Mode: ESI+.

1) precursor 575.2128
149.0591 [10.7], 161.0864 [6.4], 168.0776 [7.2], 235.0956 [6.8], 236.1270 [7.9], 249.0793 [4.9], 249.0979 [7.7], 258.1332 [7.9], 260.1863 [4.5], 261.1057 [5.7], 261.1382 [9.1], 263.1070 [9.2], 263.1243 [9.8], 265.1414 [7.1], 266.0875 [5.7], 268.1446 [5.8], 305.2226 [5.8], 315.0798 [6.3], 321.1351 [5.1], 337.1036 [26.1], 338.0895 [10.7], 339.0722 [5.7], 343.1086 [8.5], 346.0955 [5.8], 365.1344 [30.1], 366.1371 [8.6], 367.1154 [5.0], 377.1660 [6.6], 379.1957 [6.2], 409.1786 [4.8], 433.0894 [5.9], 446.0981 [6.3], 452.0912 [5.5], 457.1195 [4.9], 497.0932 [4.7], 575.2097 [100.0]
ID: Best ion formula, uncertain: C27H36NaO12+. A better scan would help confirm this. (p = 0.66). RT = 170 s.
Fragment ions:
  249.0979 = C10H17O7+
  263.1243 = C13H20NaO4+
  321.1351 = C17H21O6+
  337.1036 = C18H18NaO5+
  365.1344 = C20H22NaO5+
  367.1154 = C19H20NaO6+
  377.1660 = C13H29O12+ (C14H7Na lost)
  575.2097 = precursor

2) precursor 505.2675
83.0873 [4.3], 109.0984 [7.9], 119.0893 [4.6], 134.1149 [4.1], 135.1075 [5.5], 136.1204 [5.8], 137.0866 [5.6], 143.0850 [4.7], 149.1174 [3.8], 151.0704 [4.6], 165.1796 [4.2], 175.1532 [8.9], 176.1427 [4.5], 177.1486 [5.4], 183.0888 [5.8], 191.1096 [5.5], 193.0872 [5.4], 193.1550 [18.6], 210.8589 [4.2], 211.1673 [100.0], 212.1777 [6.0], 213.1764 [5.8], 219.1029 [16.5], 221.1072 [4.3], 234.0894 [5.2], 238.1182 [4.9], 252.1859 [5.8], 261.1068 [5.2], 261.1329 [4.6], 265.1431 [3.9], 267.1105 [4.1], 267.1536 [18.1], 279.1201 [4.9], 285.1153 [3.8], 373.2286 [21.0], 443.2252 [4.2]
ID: Ion C24H41O11+, likely [M+H]+ of C24H40O11; structure open. (p = 0.81). RT = 178 s.
Chance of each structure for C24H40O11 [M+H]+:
  Blumenol C O-[apiosyl-(1->6)-glucoside], CC1=CC(=O)CC(C)(C)C1CCC(C)OC1OC(COC2OCC(O)(CO)C2O)C(O)C(O)C1O: 0.07
  CC1=CC(=O)CC(C)(C)C1CCC(C)OC1OC(COC2OCC(O)C(O)C2O)C(O)C(O)C1O: 0.03
  other: 0.90
Fragment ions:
  83.0873 = C6H11+
  143.0850 = C11H11+
  177.1486 = C9H21O3+
  193.0872 = C11H13O3+
  211.1673 = C13H23O2+
  219.1029 = C13H15O3+
  261.1329 = C12H21O6+
  267.1105 = C10H19O8+
  443.2252 = C22H35O9+ (C2H6O2 lost)

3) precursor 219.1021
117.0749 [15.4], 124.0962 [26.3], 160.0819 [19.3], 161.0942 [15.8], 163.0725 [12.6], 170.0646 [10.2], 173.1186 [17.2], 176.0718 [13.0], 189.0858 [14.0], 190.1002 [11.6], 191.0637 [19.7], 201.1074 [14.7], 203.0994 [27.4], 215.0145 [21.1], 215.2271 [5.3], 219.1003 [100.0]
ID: Best ion formula, uncertain: C13H15O3+. A better scan would help confirm this. Some main peaks are unassigned, so the spectrum may be mixed. RT = 177 s

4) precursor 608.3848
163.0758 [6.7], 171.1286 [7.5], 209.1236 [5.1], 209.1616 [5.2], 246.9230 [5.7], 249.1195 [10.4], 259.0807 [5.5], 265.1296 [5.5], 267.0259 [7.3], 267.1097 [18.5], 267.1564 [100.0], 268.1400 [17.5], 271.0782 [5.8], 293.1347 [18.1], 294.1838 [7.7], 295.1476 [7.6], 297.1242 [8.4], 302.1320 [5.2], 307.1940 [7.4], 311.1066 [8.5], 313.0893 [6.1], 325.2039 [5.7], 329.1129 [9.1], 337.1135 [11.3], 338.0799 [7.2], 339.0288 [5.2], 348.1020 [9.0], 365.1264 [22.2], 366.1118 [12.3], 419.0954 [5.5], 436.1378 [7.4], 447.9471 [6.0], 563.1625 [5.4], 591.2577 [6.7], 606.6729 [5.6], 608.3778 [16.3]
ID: Tentatively HO-PEG13-OH, OCCOCCOCCOCCOCCOCCOCCOCCOCCOCCOCCOCCOCCO (C26H54O14, [M+NH4]+). A better scan would help confirm this. (p = 0.64). RT = 177 s.
Chance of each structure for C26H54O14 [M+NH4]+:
  HO-PEG13-OH, OCCOCCOCCOCCOCCOCCOCCOCCOCCOCCOCCOCCOCCO: 0.64
  other: 0.36
Fragment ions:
  163.0758 = C10H11O2+
  259.0807 = C11H15O7+
  265.1296 = C11H21O7+
  267.1564 = C15H23O4+
  268.1400 = C10H22NO7+
  294.1838 = C20H24NO+
  295.1476 = C23H19+
  365.1264 = C11H25O13+

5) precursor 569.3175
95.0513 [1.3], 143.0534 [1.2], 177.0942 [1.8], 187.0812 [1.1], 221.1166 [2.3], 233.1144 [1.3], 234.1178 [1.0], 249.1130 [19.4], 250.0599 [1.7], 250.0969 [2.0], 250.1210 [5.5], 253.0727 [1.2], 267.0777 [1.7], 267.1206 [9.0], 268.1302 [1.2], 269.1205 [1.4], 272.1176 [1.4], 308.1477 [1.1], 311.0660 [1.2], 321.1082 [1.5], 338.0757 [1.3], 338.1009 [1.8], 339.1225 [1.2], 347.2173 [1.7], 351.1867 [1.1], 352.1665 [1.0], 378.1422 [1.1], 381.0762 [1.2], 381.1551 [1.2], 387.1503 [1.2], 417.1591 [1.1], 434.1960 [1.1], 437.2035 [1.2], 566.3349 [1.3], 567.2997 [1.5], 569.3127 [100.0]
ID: Tentatively dodecaethylene glycol, OCCOCCOCCOCCOCCOCCOCCOCCOCCOCCOCCOCCO (C24H50O13, [M+Na]+). Class: Organooxygen compounds. This ion alone may not settle the call. (p = 0.51). RT = 171 s.
Fragment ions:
  249.1130 = C14H17O4+
  253.0727 = C12H13O6+
  269.1205 = C10H21O8+
  387.1503 = C14H27O12+ (C10H23NaO lost)
  437.2035 = C17H34NaO11+ (C7H16O2 lost)
  569.3127 = precursor

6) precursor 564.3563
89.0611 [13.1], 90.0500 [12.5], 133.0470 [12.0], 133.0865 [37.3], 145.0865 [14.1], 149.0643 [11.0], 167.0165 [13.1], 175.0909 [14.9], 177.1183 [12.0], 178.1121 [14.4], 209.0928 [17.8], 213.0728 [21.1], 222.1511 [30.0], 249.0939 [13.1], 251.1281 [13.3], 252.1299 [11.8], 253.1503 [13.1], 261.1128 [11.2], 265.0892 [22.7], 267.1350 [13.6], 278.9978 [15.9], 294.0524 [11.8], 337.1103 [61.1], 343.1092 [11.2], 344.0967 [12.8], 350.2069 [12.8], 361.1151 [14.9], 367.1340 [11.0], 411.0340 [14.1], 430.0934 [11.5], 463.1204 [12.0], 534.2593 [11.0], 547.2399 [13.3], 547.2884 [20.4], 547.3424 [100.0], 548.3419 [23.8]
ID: Best ion formula, uncertain: C24H54NO13+. A better scan would help confirm this. RT = 171 s

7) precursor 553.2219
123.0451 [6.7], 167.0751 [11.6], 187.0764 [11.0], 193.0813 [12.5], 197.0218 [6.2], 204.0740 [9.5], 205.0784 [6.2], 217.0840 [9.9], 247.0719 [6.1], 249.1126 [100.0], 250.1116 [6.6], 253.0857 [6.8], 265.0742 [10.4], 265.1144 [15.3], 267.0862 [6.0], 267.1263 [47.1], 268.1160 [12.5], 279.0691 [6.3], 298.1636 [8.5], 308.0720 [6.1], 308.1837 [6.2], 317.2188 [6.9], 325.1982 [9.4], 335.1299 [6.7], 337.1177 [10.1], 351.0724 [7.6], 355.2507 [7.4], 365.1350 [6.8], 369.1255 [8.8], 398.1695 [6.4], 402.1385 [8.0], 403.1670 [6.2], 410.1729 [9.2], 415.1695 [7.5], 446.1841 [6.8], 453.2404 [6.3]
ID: Best ion formula, uncertain: C27H37O12+. This ion alone may not settle the call. (p = 0.70). RT = 170 s.
Fragment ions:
  123.0451 = C7H7O2+
  187.0764 = C12H11O2+
  217.0840 = C13H13O3+
  249.1126 = C14H17O4+
  253.0857 = C16H13O3+
  267.0862 = C13H15O6+
  279.0691 = C10H15O9+
  351.0724 = C16H15O9+

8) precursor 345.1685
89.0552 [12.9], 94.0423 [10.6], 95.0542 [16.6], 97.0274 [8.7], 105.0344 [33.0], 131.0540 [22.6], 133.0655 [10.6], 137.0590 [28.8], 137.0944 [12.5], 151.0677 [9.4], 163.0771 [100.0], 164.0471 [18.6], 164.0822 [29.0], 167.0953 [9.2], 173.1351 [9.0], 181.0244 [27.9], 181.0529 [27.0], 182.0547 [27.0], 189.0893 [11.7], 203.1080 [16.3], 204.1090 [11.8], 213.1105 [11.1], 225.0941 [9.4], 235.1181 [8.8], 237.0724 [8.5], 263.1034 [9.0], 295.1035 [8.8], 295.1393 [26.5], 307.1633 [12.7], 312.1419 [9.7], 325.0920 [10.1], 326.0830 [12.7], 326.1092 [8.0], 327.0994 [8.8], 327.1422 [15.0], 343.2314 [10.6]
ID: Best ion formula, uncertain: C20H25O5+. RT = 178 s

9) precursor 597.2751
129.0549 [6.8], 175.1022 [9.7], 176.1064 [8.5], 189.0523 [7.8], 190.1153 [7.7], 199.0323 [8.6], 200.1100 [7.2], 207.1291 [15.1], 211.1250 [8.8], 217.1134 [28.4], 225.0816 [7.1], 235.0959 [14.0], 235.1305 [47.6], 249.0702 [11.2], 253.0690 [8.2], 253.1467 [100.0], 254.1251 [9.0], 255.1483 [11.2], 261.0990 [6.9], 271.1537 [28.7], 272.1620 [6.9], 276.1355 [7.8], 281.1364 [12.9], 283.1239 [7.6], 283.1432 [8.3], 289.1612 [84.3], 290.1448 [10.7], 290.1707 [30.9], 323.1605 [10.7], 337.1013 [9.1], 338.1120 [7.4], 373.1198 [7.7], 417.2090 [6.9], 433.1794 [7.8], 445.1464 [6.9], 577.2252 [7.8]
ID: Ion C26H45O15+, likely [M+H]+ of C26H44O15; structure open. A better scan would help confirm this. (p = 0.88). RT = 168 s.
Fragment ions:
  129.0549 = C6H9O3+
  235.0959 = C13H15O4+
  235.1305 = C14H19O3+
  253.0690 = C12H13O6+
  261.0990 = C11H17O7+
  271.1537 = C14H23O5+
  281.1364 = C15H21O5+
  289.1612 = C21H21O+
  337.1013 = C9H21O13+
  417.2090 = C20H33O9+ (C6H12O6 lost)

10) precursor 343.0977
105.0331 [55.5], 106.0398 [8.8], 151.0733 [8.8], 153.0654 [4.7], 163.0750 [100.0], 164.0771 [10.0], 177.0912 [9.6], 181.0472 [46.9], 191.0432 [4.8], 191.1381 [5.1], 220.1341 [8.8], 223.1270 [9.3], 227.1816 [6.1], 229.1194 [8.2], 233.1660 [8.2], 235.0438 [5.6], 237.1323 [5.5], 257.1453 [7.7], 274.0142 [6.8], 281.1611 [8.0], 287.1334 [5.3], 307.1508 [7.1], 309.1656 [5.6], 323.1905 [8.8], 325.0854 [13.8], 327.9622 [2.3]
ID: Ion C15H19O9+, likely [M+H-H2O]+ of C15H20O10; structure open. A better scan would help confirm this. (p = 0.75). RT = 174 s.
Chance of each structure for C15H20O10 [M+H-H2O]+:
  COc1cc(C(=O)OCC2OC(O)C(O)C(O)C2O)cc(OC)c1O: 0.44
  Benzoic acid + 1O, 2MeO, O-Hex, COc1cc(C(=O)OC2OC(CO)C(O)C(O)C2O)cc(OC)c1O: 0.07
  other: 0.49
Fragment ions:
  105.0331 = C7H5O+
  163.0750 = C10H11O2+ (C5H8O7 lost)
  177.0912 = C11H13O2+ (C4H6O7 lost)
  235.0438 = C8H11O8+ (C7H8O lost)

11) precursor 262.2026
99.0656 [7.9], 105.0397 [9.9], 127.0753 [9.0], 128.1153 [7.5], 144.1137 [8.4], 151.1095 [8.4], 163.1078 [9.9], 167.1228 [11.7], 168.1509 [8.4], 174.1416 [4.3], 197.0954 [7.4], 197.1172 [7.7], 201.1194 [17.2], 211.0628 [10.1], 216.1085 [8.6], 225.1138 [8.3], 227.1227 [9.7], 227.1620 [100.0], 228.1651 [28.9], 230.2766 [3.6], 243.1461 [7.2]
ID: Ion C13H28NO4+, likely [M+NH4]+ of C13H24O4; structure open. A better scan would help confirm this. (p = 0.92). RT = 176 s.
Fragment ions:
  127.0753 = C7H11O2+ (C6H17NO2 lost)
  227.1620 = C13H23O3+ (H2O + NH3 lost)

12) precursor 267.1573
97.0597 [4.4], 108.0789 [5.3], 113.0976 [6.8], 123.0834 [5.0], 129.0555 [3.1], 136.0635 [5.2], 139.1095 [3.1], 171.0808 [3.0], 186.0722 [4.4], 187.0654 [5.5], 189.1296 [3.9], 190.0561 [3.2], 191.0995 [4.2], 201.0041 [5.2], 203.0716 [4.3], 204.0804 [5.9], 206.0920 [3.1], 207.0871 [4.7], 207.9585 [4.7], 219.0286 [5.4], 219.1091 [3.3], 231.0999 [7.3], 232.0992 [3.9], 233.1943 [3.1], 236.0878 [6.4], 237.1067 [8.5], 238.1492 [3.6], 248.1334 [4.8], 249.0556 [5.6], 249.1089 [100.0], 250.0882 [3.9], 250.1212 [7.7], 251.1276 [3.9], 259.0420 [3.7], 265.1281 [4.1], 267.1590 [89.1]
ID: Best ion formula, uncertain: C13H24NaO4+. This ion alone may not settle the call. RT = 168 s

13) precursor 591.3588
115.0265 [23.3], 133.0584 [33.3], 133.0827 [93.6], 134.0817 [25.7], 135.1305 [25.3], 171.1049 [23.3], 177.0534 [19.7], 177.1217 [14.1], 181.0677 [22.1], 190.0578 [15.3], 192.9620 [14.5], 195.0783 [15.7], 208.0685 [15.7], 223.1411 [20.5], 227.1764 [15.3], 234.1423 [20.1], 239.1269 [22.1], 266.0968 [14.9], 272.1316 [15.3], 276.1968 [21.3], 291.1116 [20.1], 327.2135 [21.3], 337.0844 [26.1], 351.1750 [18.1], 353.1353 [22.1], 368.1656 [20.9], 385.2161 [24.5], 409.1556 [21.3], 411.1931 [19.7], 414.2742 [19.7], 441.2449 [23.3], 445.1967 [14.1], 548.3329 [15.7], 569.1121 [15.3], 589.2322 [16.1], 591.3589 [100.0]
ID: Best ion formula, uncertain: C26H55O14+. A better scan would help confirm this. Some main peaks are unassigned, so the spectrum may be mixed. RT = 177 s

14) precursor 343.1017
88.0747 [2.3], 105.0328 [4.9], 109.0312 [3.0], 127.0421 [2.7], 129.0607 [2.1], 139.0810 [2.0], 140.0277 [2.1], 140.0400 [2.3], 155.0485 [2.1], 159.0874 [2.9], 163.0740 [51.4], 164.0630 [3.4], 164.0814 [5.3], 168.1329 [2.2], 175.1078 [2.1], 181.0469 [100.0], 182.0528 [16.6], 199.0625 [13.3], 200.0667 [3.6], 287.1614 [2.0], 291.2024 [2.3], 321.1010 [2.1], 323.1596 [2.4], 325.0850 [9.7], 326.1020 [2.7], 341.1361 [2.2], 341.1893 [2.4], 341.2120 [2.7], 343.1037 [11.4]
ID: Best ion formula, uncertain: C15H19O9+. A better scan would help confirm this. Some main peaks are unassigned, so the spectrum may be mixed. RT = 172 s

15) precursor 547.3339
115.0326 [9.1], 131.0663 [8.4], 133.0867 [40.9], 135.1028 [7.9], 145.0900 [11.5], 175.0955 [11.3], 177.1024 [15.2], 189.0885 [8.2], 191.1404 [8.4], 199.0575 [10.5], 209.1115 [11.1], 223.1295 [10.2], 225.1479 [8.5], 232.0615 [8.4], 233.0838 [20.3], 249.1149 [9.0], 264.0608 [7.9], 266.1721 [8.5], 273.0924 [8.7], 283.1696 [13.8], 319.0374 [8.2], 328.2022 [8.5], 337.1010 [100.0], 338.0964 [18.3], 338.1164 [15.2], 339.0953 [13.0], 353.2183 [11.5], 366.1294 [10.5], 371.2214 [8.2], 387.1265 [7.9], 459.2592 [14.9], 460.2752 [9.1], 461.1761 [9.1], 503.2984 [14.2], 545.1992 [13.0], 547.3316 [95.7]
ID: [M+H]+ of C24H50O13, probably dodecaethylene glycol, OCCOCCOCCOCCOCCOCCOCCOCCOCCOCCOCCOCCO. A better scan would help confirm this. (p = 0.70). RT = 171 s.
Chance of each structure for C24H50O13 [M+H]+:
  dodecaethylene glycol, OCCOCCOCCOCCOCCOCCOCCOCCOCCOCCOCCOCCO: 0.70
  other: 0.30
Fragment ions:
  133.0867 = C6H13O3+ (piece *CCOCCOCCO)
  135.1028 = C6H15O3+ (piece *CCOCCOCCO)
  175.0955 = C8H15O4+
  225.1479 = C13H21O3+
  249.1149 = C14H17O4+
  283.1696 = C19H23O2+
  337.1010 = C9H21O13+
  353.2183 = C16H33O8+ (piece *CCOCCOCCOCCOCCOCCOCCOCCO)
  459.2592 = C23H39O9+ (CH12O4 lost)
  547.3316 = precursor

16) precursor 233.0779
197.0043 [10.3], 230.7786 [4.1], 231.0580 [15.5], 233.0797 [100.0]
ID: Best ion formula, uncertain: C11H14NaO4+. This ion alone may not settle the call. RT = 174 s

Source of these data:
Species: Homo sapiens
Mass spectrometer: maXis
Preparation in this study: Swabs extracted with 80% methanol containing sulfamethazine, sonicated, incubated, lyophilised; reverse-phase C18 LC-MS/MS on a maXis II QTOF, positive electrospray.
Clinical group: deceased
Material: skin swab
Method: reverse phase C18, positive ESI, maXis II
Extract: 80% methanol
Treatment: decomposition of donor body outdoors
Dataset: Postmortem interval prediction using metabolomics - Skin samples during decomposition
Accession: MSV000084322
